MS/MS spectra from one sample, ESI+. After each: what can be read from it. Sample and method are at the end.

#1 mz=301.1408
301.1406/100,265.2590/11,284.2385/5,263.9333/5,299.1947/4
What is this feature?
Best ion formula, uncertain: C16H22NaO4+. This scan alone may not settle the call. Observed at 379 s.

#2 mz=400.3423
400.3416/100 <precursor>,283.2603/57 <C18H35O2+ loss of C5H11NO2>,377.0298/8,284.2636/7,165.1511/5,354.8030/4,397.8456/4,343.2273/4,352.9925/3,302.7220/3,
395.9812/3,199.0723/3,300.1652/2
Which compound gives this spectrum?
Best ion formula, uncertain: C23H46NO4+. Estimated probability 0.64. Observed at 384 s.

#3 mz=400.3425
400.3423/100 <precursor>,283.2621/78 <C18H35O2+ loss of C5H11NO2>,283.2217/13,284.2687/13,332.1290/7,266.1458/6,299.1431/6,287.9780/5,210.9668/5,362.2515/4,
398.4050/3
What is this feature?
Best ion formula, uncertain: C23H46NO4+. Estimated probability 0.53. Observed at 384 s.

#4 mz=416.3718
297.2768/100 <C19H37O2+ loss of C5H13NO2>,416.3727/99 <precursor>,298.2786/26,379.1998/14,298.2182/11,312.9063/10,359.2371/10,297.2425/9,234.8308/7,282.7633/6
What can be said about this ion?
Best ion formula, uncertain: C24H50NO4+. Estimated probability 0.58. Observed at 394 s.
Structure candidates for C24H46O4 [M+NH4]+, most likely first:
  20% Dilauroyl peroxide, CCCCCCCCCCCC(=O)OOC(=O)CCCCCCCCCCC
  80% none of these

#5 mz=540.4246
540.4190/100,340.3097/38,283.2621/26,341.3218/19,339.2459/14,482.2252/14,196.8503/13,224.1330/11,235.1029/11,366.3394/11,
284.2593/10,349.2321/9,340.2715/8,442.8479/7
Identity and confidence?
Best ion formula, uncertain: C31H58NO6+. This scan alone may not settle the call. Observed at 408 s.

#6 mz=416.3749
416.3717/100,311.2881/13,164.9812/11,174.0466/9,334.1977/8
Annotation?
Best ion formula, uncertain: C24H50NO4+. This scan alone may not settle the call. Observed at 409 s.

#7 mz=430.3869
311.2953/100 <C20H39O2+ loss of C5H13NO2>,430.3886/97 <precursor>,312.3047/8,313.2928/3,230.1191/3,310.2630/3,339.2038/2
Best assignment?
Best ion formula, uncertain: C25H52NO4+. This scan alone may not settle the call. Estimated probability 0.72. Observed at 413 s.

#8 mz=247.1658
124.0868/100 <C6H10N3+ loss of C6H9N3>,247.1635/38 <precursor>,189.1157/14,165.1099/5,126.0747/3
What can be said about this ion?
Best ion formula, uncertain: C12H19N6+. Estimated probability 0.74. Observed at 414 s.

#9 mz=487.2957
375.1721/100 <C21H28O4P+ loss of C8H16>,431.2342/71 <C25H36O4P+ loss of C4H8>,263.0454/65,487.3010/63 <precursor>,319.1054/37 <C17H20O4P+ loss of C12H24>,376.1772/19,432.2414/16,264.0529/9,433.2486/9 <C25H38O4P+ loss of C4H6>,375.0470/8,
433.2137/6,320.0701/5,431.1241/4,262.9224/4
What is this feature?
[M+H]+ of C29H43O4P; best candidate, uncertain: CC(C)(C)c1cc2c(c(C(C)(C)C)c1)OP(=O)(O)Oc1c(cc(C(C)(C)C)cc1C(C)(C)C)C2. Likely class: Organic phosphoric acids and derivatives. Estimated probability 0.51. Observed at 414 s.
Structure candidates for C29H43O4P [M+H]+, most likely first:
  51% CC(C)(C)c1cc2c(c(C(C)(C)C)c1)OP(=O)(O)Oc1c(cc(C(C)(C)C)cc1C(C)(C)C)C2
  4% CC(C)(C)c1ccc2c(C(C)(C)C)c1Cc1c(C(C)(C)C)ccc(c1C(C)(C)C)OP(=O)(O)O2
  4% COP1(=O)Oc2c(cc(C(C)(C)C)cc2C(C)(C)C)-c2cc(C(C)(C)C)cc(C(C)(C)C)c2O1
  4% CC(C)(C)c1cc2c(c(C(C)(C)C)c1)Cc1c(cc(C(C)(C)C)cc1C(C)(C)C)OP(=O)(O)O2
  37% none of these

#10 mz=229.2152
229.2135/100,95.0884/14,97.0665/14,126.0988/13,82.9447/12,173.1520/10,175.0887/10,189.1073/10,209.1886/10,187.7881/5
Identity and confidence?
Best ion formula, uncertain: C14H29O2+. This scan alone may not settle the call. Observed at 418 s.

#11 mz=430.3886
311.2932/100 <C20H39O2+ loss of C5H13NO2>,430.3903/81 <precursor>,312.2957/19,311.2499/5,167.1323/5,312.2246/4,313.2940/4,172.1360/4,258.2287/3,216.9046/3,
182.0373/3,386.1495/3,245.0503/3,372.2391/2
Which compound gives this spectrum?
Best ion formula, uncertain: C25H52NO4+. This scan alone may not settle the call. Estimated probability 0.72. Observed at 418 s.

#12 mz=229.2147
229.2145/100 <precursor>,81.0711/10 <C6H9+ loss of C8H20O2>,111.0816/9 <C7H11O+ loss of C7H18O>,89.0600/7,99.0778/5,167.1416/2 <C11H19O+ loss of C3H10O>
Best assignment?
Ion C14H29O2+, likely [M+H]+ of C14H28O2; structure open. Estimated probability 0.88. Observed at 419 s.
Structure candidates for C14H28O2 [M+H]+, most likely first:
  6% Decyl butyrate, CCCCCCCCCCOC(=O)CCC
  4% Myristic acid, CCCCCCCCCCCCCC(=O)O
  4% CCCCCOC1CCCCC1OCCC (in silico)
  86% none of these

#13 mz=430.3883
430.3913/100 <precursor>,311.2963/97 <C20H39O2+ loss of C5H13NO2>,312.2943/43,311.2615/13,143.1017/8,263.0456/6,368.3310/5,428.3755/4,313.2939/4,382.9653/3
What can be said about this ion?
[M]+ of C25H52NO4; a weak lead is bis(2-hydroxyethyl)-methyl-(2-octadecanoyloxyethyl)azanium, CCCCCCCCCCCCCCCCCC(=O)OCC[N+](C)(CCO)CCO or something close to it. Estimated probability 0.60. Observed at 419 s.
Structure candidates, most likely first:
  60% bis(2-hydroxyethyl)-methyl-(2-octadecanoyloxyethyl)azanium, CCCCCCCCCCCCCCCCCC(=O)OCC[N+](C)(CCO)CCO as [M]+
  4% 2-(2-prop-2-enoxyethoxy)ethyl octadecanoate, C=CCOCCOCCOC(=O)CCCCCCCCCCCCCCCCC as [M+NH4]+
  3% 2-[2-[2-(methylamino)ethoxy]ethoxy]ethyl octadecanoate, CCCCCCCCCCCCCCCCCC(=O)OCCOCCOCCNC as [M+H]+
  33% none of these

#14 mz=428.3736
428.3708/100 <precursor>,311.2946/71 <C20H39O2+ loss of C5H11NO2>,312.2940/28,371.1419/6,203.0072/5,311.2335/5,313.3077/4 <C20H41O2+ loss of C5H9NO2>,285.9333/4,410.3421/4,194.1858/4,
113.0565/3,364.8903/3,188.9046/3,222.8810/3
What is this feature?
Best ion formula, uncertain: C25H50NO4+. This scan alone may not settle the call. Estimated probability 0.86. Observed at 425 s.

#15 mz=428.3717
428.3745/100 <precursor>,311.2915/75 <C20H39O2+ loss of C5H11NO2>,312.2947/17,226.9432/7,118.0854/6 <C5H12NO2+>,313.2900/5 <C23H37+ loss of C2H13NO4>,262.0459/4,399.1584/4,244.0995/4,307.2172/4,
426.3505/4,312.2646/3,426.6793/2
Which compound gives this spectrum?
Best ion formula, uncertain: C25H50NO4+. Estimated probability 0.64. Observed at 426 s.

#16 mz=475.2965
307.1110/100 <C16H20O4P+ loss of C12H24>,251.0455/76,419.2349/74 <C24H36O4P+ loss of C4H8>,363.1747/61 <C20H28O4P+ loss of C8H16>,475.2925/55 <precursor>,252.0558/40,308.1083/34,420.2475/25,288.9232/21,327.1726/18 <C17H28O4P+ loss of C11H16>,
142.9426/17,364.1853/16,316.7968/15,334.2423/15
What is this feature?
[M+H]+ of C28H43O4P; best candidate, uncertain: bis(2,4-ditert-butylphenyl) hydrogen phosphate, CC(C)(C)c1ccc(OP(=O)(O)Oc2ccc(C(C)(C)C)cc2C(C)(C)C)c(C(C)(C)C)c1. Likely class: Organic phosphoric acids and derivatives. Estimated probability 0.64. Observed at 427 s.
Structure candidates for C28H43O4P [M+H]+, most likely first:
  64% bis(2,4-ditert-butylphenyl) hydrogen phosphate, CC(C)(C)c1ccc(OP(=O)(O)Oc2ccc(C(C)(C)C)cc2C(C)(C)C)c(C(C)(C)C)c1
  36% none of these

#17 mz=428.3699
311.2932/100 <C20H39O2+ loss of C5H11NO2>,428.3733/95 <precursor>,118.0886/9,293.7640/8,310.2688/7,313.2950/6,258.9946/6,130.0511/5 <C5H8NO3+>,226.9598/5,312.2893/5 <C19H38NO2+ loss of C6H12O2>,
339.2083/5,197.0044/4,119.0879/3
What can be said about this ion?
Best ion formula, uncertain: C25H50NO4+. This scan alone may not settle the call. Estimated probability 0.85. Observed at 427 s.

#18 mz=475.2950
251.0467/100,363.1712/64 <C20H28O4P+ loss of C8H16>,419.2358/62 <C24H36O4P+ loss of C4H8>,475.3015/46,307.1068/27 <C16H20O4P+ loss of C12H24>,419.2002/22,364.1847/19,252.0502/11,308.1150/11,80.9505/9,
433.2007/9,420.2405/8,307.1390/6,420.1991/6
Best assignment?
[M+H]+ of C28H43O4P; best candidate, uncertain: bis(2,4-ditert-butylphenyl) hydrogen phosphate, CC(C)(C)c1ccc(OP(=O)(O)Oc2ccc(C(C)(C)C)cc2C(C)(C)C)c(C(C)(C)C)c1. Likely class: Organic phosphoric acids and derivatives. Estimated probability 0.55. Observed at 428 s.
Structure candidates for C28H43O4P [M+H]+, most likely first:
  55% bis(2,4-ditert-butylphenyl) hydrogen phosphate, CC(C)(C)c1ccc(OP(=O)(O)Oc2ccc(C(C)(C)C)cc2C(C)(C)C)c(C(C)(C)C)c1
  45% none of these

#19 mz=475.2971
419.2349/100 <C24H36O4P+ loss of C4H8>,475.2979/71 <precursor>,251.0463/68,363.1661/64,307.1100/56 <C16H20O4P+ loss of C12H24>,420.2358/28,364.1729/28,142.9496/20,252.0513/12,419.0521/11,
421.2276/11,319.2179/10,269.0563/9,363.2101/9 <C21H32O3P+ loss of C7H12O>
Annotation?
Ion C28H44O4P+, likely [M+H]+ of C28H43O4P; structure open. Likely class: Organic phosphoric acids and derivatives. Estimated probability 0.86. Observed at 428 s.
Structure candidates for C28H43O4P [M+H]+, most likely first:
  30% bis(2,4-ditert-butylphenyl) hydrogen phosphate, CC(C)(C)c1ccc(OP(=O)(O)Oc2ccc(C(C)(C)C)cc2C(C)(C)C)c(C(C)(C)C)c1
  7% bis(2,6-ditert-butylphenyl) hydrogen phosphate, CC(C)(C)c1cccc(C(C)(C)C)c1OP(=O)(O)Oc1c(C(C)(C)C)cccc1C(C)(C)C
  4% CC(C)(C)CC(C)(C)c1ccc(OP(=O)(O)Oc2ccc(C(C)(C)CC(C)(C)C)cc2)cc1
  3% bis(3,5-ditert-butylphenyl) hydrogen phosphate, CC(C)(C)c1cc(OP(=O)(O)Oc2cc(C(C)(C)C)cc(C(C)(C)C)c2)cc(C(C)(C)C)c1
  56% none of these

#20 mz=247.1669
124.0850/100 <C6H10N3+ loss of C6H9N3>,247.1635/72 <precursor>,165.1124/31 <C8H13N4+ loss of C4H6N2>,245.1306/11,150.0936/8
Identity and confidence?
Ion formula C12H19N6+; adduct and structure open. This scan alone may not settle the call. Estimated probability 0.92. Observed at 430 s.

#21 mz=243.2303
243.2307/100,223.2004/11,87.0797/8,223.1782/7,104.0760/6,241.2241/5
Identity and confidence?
Best ion formula, uncertain: C15H31O2+. Observed at 432 s.

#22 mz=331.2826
313.2748/100 <C19H37O3+ loss of H2O>,239.2370/34 <C16H31O+ loss of C3H8O3>,313.2224/19,95.0833/14 <C7H11+>,110.1018/11,170.0549/11,315.1273/10,241.8133/10,314.2619/10,125.0931/9,
311.2793/8,318.2294/7,241.1482/5,257.2355/4
Best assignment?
Tentatively the lipid MG 16:0 (C19H38O4, [M+H]+). Estimated probability 0.65. Observed at 434 s.

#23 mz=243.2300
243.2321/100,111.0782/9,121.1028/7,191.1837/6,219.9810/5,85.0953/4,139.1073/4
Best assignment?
Ion formula C15H31O2+; adduct and structure open. This scan alone may not settle the call. Observed at 435 s.

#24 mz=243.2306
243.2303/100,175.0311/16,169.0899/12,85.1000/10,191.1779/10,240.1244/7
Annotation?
Best ion formula, uncertain: C15H31O2+. Observed at 436 s.

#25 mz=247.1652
124.0863/100 <C6H10N3+ loss of C6H9N3>,165.1129/16 <C8H13N4+ loss of C4H6N2>,230.1430/8,206.1375/8 <C10H16N5+ loss of C2H3N>,189.1129/7 <C10H13N4+ loss of C2H6N2>,148.0846/7 <C8H10N3+ loss of C4H9N3>,211.8005/2
Which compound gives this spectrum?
Ion formula C12H19N6+; adduct and structure open. This scan alone may not settle the call. Estimated probability 0.94. Observed at 439 s.

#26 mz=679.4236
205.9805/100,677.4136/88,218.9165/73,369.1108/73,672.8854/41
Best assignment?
Best ion formula, uncertain: C39H60NaO8+. This ion alone may not settle the call. Observed at 444 s.

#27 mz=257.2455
257.2451/100 <precursor>,85.1017/36 <C6H13+ loss of C10H20O2>,80.9467/13,240.2850/10,139.0928/6
Identity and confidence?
Best ion formula, uncertain: C16H33O2+. Estimated probability 0.74. Observed at 454 s.

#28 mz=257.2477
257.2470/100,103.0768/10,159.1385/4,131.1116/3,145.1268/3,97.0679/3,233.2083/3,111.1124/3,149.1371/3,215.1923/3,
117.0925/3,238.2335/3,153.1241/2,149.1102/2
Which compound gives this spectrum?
Ion C16H33O2+, likely [M+H]+ of C16H32O2; structure open. Observed at 457 s.

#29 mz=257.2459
257.2480/100 <precursor>,109.0710/12,95.0878/10,111.1182/9 <C8H15+ loss of C8H18O2>,135.1163/9 <C10H15+ loss of C6H18O2>,103.0751/7 <C5H11O2+ loss of C11H22>
Identity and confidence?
Best ion formula, uncertain: C16H33O2+. Estimated probability 0.64. Observed at 459 s.

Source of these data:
Source: Staphylococcus aureus
MS platform: maXis
Clinical group: atopic dermatitis
Material: bacterial isolate extract
Extract: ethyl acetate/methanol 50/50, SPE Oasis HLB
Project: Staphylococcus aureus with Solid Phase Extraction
Keywords: metabolomics, LC-MS
